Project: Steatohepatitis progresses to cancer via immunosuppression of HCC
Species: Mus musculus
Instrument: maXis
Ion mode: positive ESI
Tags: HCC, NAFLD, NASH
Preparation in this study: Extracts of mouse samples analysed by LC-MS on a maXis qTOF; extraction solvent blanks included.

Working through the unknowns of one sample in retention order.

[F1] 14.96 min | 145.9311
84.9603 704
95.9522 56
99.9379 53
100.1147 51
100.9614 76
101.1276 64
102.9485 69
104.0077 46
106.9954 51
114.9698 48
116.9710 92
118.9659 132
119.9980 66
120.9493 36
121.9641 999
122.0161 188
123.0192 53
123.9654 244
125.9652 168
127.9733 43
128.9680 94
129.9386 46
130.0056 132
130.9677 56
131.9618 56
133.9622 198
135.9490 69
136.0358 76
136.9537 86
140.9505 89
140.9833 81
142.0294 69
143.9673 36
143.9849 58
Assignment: Reads as inorganic or metal-containing ion. Estimated probability 0.65.

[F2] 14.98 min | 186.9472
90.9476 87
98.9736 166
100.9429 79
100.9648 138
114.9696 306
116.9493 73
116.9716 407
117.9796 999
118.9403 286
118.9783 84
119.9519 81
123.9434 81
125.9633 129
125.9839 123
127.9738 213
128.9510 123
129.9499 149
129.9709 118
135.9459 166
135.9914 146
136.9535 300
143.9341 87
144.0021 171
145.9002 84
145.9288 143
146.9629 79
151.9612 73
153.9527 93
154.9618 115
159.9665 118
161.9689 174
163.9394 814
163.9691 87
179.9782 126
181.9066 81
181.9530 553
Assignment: Reads as inorganic or metal-containing ion. Estimated probability 0.65.

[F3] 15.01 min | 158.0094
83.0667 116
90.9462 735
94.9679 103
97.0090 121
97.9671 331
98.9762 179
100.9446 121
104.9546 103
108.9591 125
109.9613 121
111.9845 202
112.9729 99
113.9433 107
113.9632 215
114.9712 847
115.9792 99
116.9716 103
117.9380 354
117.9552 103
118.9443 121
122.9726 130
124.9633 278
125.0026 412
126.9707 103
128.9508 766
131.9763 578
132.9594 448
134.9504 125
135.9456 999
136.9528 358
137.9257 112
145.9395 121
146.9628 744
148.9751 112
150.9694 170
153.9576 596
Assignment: Reads as inorganic or metal-containing ion. Estimated probability 0.65.
